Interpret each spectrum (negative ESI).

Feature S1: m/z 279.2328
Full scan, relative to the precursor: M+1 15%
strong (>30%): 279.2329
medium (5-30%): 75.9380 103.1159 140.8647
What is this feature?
Ion formula C18H31O2-; adduct and structure open. A better scan would help confirm this. RT 22.4 min. Collision energy 30.

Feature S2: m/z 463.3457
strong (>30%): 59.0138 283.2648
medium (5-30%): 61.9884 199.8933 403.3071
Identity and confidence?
Formula candidates: C25H51O5S- (score 0.15, explains 56%). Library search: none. The spectrum may be mixed. RT 22.4 min. Collision energy 30.

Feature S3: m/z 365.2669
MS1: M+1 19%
strong (>30%): 283.2642 [C18H35O2- (loss of C2H3NaO2)]
medium (5-30%): 59.0138 [C2H3O2-] 118.9694 119.9469 365.2666 [C20H38NaO4- precursor]
weak (<5%): 61.9883 305.9874 306.9693
What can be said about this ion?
Tentative composition C20H38NaO4-. Another ion of the same compound would help confirm this. (p = 0.79). RT 22.4 min. Collision energy 30.

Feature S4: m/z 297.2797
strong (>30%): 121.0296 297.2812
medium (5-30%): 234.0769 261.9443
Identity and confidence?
Tentative composition C19H37O2-. The spectrum may be mixed. RT 22.4 min. Collision energy 30.

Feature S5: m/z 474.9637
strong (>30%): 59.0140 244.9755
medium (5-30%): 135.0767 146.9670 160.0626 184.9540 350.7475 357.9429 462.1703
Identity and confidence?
Likely inorganic or metal-containing ion. A better scan would help confirm this. (p = 0.78) The spectrum may be mixed. RT 22.4 min. Collision energy 30.

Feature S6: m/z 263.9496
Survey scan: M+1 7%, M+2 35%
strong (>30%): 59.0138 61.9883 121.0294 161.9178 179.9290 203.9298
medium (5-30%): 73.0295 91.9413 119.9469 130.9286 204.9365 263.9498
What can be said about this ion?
Neutral losses: C2H4O2 to 203.9298. No confident formula. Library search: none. RT 22.4 min. Collision energy 30.

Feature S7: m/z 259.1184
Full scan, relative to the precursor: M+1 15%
strong (>30%): 87.0090 [C3H3O3-] 121.0293 [C7H5O2-] 259.1204 [C12H19O6- precursor]
medium (5-30%): 67.9020 134.9883
Identity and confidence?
Tentative composition C12H19O6-. (p = 0.57). RT 22.4 min. Collision energy 30.

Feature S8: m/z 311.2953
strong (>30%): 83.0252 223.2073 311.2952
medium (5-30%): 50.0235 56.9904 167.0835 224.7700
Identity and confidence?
Tentative composition C20H39O2-. The spectrum may be mixed. RT 22.4 min. Collision energy 30.

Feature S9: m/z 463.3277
strong (>30%): 59.0138 [C2H3O2-] 283.2643 [C18H35O2-]
medium (5-30%): 121.0297 [C7H5O2-] 403.3130
Annotation?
Tentative composition C24H47O8-. Another ion of the same compound would help confirm this. (p = 0.81) The spectrum may be mixed. RT 22.4 min. Collision energy 30.

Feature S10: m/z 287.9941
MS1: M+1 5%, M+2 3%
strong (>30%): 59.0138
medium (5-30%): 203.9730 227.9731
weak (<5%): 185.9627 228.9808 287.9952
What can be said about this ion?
Neutral losses: C2H4O2 to 227.9731. Formula candidates: C8H8N3O5P2- (score 0.70, explains 100%); C6H11NO8PS- (score 0.21, explains 100%). If right, neutral C8H9N3O5P2, [M-H]-. Assuming C8H8N3O5P2-: main product ions: 227.9731 C6H4N3O3P2-, 203.9730 C4H4N3O3P2-, 59.0138 C2H3O2-. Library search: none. RT 22.4 min. Collision energy 30.

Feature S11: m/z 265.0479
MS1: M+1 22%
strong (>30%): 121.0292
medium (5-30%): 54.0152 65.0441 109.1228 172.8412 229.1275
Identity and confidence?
Formula candidates: C9H14O7P- (score 0.44, explains 37%). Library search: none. RT 22.4 min. Collision energy 30.

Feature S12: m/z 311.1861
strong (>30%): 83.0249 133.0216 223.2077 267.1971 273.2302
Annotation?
Ion formula C17H27O5-; adduct and structure open. The spectrum may be mixed. RT 22.4 min. Collision energy 30.

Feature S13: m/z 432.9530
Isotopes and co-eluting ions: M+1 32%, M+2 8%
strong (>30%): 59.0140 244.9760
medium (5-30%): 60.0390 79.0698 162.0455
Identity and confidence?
Likely inorganic or metal-containing ion. A better scan would help confirm this. (p = 0.78). RT 22.5 min. Collision energy 30.

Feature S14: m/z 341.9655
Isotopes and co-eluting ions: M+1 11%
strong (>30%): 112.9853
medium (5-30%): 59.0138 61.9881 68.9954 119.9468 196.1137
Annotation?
Likely inorganic or metal-containing ion. A better scan would help confirm this. (p = 0.78). RT 22.5 min. Collision energy 30.

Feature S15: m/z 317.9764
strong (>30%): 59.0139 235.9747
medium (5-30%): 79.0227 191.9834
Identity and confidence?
Likely salt cluster ion: C6H11NO8PNaK-. A better scan would help confirm this. (p = 0.93). RT 22.5 min. Collision energy 30.

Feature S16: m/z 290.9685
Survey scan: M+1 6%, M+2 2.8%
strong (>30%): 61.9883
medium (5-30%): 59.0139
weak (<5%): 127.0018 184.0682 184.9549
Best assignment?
Formula candidates: C8H5Cl2N4O4- (score 0.14, explains 81%). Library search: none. RT 22.5 min. Collision energy 30.

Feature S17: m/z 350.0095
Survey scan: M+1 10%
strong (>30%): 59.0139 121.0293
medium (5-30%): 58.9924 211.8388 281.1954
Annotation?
Formula candidates: C15H10Cl2N3O3- (score 0.16, explains 55%). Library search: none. RT 22.5 min. Collision energy 30.

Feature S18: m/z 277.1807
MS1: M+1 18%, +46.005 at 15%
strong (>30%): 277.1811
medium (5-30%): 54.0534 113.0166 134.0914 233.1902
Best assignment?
Tentative composition C17H25O3-. RT 22.5 min. Collision energy 30.

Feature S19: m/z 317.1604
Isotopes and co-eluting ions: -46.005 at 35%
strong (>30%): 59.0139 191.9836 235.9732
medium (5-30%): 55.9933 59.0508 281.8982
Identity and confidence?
Tentative composition C15H25O7-. A better scan would help confirm this. Much of the strong signal is not assigned to this ion. RT 22.5 min. Collision energy 30.

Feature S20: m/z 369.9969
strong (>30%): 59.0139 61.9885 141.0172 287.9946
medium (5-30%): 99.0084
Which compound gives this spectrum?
Likely magnesium adduct ion: MgC16H9NO6Cl-. (p = 0.51) The spectrum may be mixed. RT 22.5 min. Collision energy 30.

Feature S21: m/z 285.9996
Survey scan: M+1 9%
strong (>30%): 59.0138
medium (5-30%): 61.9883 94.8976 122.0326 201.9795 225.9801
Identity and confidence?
Formula candidates: C7H10Cl2N3O5- (score 0.24, explains 77%); C6H10ClN3O6P- (score 0.22, explains 77%). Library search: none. RT 22.5 min. Collision energy 30.

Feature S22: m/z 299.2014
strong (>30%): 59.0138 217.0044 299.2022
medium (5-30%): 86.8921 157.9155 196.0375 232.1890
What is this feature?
Tentative composition C20H27O2-. A better scan would help confirm this. The spectrum may be mixed. RT 22.5 min. Collision energy 30.

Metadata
Source: Caenorhabditis elegans
Instrument: Thermo Orbitrap ID-X Tribrid
Genotype: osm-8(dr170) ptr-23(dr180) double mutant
Material: whole worms (day 1 adults)
Medium: NGM plates with OP50, 51 mM NaCl
Method: negative mode lipidomics, C18
Time: day 1 adult
Sample: sample source: C.Elegans tissue
Dataset: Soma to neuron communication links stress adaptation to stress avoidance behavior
